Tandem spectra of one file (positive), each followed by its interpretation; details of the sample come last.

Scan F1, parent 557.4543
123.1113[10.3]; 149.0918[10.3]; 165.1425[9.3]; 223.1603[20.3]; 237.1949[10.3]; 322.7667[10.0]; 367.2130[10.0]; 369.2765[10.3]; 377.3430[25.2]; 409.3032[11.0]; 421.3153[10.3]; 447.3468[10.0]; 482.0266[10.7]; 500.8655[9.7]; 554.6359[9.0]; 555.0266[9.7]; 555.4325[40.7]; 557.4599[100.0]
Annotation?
Best ion formula, uncertain: C36H61O4+. This scan alone may not settle the call. Eluted at 334 s.

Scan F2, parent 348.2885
145.1003[5.3] [C11H13+]; 151.0944[15.8]; 158.0671[4.8]; 258.9827[5.0]; 304.1812[4.1]; 336.0794[6.0]; 348.2886[100.0] [C20H39NNaO2+ precursor]
Which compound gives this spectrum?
Best ion formula, uncertain: C20H39NNaO2+. This ion alone may not settle the call. Estimated probability 0.79. Eluted at 304 s.

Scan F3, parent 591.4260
393.3528[6.3] [C29H45+]; 411.2984[2.0]; 411.3632[100.0] [C29H47O+]; 412.3673[37.2]; 413.3637[3.1]; 429.3711[6.2] [C29H49O2+]; 430.3785[4.7]; 589.3915[3.3]; 589.4417[3.3]; 591.4297[7.2] [C35H59O7+ precursor]
What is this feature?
C35H59O7+; most likely C35H58O7 as [M+H]+. No structure assigned. Estimated probability 0.79. Eluted at 314 s.
Candidates for C35H58O7 [M+H]+, with the chance of each: 0.45 CCC(CCC(C)C1CCC2C3C(=O)C=C4CC(OC5OC(CO)C(O)C(O)C5O)CCC4(C)C3CCC12C)C(C)C; 0.55 something else

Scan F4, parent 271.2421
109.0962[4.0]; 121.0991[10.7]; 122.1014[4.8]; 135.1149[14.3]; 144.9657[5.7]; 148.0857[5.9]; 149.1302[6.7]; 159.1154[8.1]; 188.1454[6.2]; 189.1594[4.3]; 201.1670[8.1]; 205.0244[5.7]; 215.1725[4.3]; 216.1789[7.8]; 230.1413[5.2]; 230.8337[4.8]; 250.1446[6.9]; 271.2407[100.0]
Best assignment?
Best ion formula, uncertain: C20H31+. Eluted at 271 s.

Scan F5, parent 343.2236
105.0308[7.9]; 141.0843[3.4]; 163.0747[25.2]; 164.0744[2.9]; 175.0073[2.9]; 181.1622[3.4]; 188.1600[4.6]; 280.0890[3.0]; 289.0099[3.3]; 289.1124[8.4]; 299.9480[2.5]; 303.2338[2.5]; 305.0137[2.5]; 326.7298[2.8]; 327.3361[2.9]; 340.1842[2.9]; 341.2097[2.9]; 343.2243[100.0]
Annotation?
Composition C22H31O3+; not identified further. This scan alone may not settle the call. Eluted at 265 s.

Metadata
Organism or sample type: Homo sapiens
Acquired on: maXis
Material: feces
Clinical group: healthy
Study: DrugMetabolism
Keywords: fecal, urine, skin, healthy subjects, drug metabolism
